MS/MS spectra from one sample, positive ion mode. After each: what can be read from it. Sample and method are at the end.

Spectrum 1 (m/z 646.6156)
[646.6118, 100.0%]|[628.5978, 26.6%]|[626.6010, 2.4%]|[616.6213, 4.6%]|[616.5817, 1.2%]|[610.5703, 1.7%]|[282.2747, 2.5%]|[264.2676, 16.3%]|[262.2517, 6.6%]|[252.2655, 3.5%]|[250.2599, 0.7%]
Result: Tentative composition C42H80NO3+. This scan alone may not settle the call. Elutes at 586 s.

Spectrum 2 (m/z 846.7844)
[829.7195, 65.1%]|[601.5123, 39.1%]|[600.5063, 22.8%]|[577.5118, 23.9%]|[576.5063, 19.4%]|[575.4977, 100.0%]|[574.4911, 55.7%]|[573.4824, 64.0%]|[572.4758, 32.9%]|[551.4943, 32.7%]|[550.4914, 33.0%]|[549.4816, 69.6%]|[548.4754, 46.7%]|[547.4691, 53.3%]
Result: Tentative composition C54H104NO5+. Another ion of the same compound would help confirm this. Elutes at 601 s.

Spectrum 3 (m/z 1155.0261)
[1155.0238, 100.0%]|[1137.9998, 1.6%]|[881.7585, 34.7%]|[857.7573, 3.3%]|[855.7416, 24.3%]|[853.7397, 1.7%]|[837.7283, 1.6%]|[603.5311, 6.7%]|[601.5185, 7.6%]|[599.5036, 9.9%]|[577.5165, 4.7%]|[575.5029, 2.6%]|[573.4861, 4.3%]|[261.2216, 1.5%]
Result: Tentatively CCCCCC=CCC=CCCCCCCCC(=O)OCC(COC(=O)CCCCCCCC=CCC=CCCCCC)OC(=O)CCCCCC(CCCCCCCCCCC)OC(=O)CCCCCCCCCCCCCCC or a related isomer (C73H132O8, [M+NH4]+). Likely class: Glycerolipids. Elutes at 675 s.
Annotated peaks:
261.2216: C18H29O+
837.7283: C55H97O5+
855.7416: C55H99O6+
857.7573: C55H101O6+
881.7585: C57H101O6+
1137.9998: C73H133O8+ (NH3 lost)
1155.0238: C73H136NO8+ (precursor)
Chance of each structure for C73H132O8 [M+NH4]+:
CCCCCC=CCC=CCCCCCCCC(=O)OCC(COC(=O)CCCCCCCC=CCC=CCCCCC)OC(=O)CCCCCCCC(CCCCCCCCC)OC(=O)CCCCCCCCCCCCCCC, p=0.22
CCCCCC=CCC=CCCCCCCCC(=O)OCC(COC(=O)CCCCCCCC=CCC=CCCCCC)OC(=O)CCCCCC(CCCCCCCCCCC)OC(=O)CCCCCCCCCCCCCCC, p=0.18
CCCCCC=CCC=CCCCCCCCC(=O)OCC(COC(=O)CCCCCCCC=CCC=CCCCCC)OC(=O)CCCC(CCCCCCCCCCCCC)OC(=O)CCCCCCCCCCCCCCC, p=0.13
not listed, p=0.47

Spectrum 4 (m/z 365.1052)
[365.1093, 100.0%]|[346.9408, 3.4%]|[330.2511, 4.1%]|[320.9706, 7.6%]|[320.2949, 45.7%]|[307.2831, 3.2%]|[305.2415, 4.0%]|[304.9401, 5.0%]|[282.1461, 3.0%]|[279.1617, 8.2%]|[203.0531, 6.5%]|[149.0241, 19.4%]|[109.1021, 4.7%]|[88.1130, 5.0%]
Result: Neutral losses: C6H10O5 to 203.0531. Small ions: 88.1130 C5H14N+. No confident formula. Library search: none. Elutes at 729 s.

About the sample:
Species: Mus musculus
Material: sciatic nerve
Treatment: high-fat diet, diet reversed to control
Time: 24 weeks of age
Strain: C57BL/6
Data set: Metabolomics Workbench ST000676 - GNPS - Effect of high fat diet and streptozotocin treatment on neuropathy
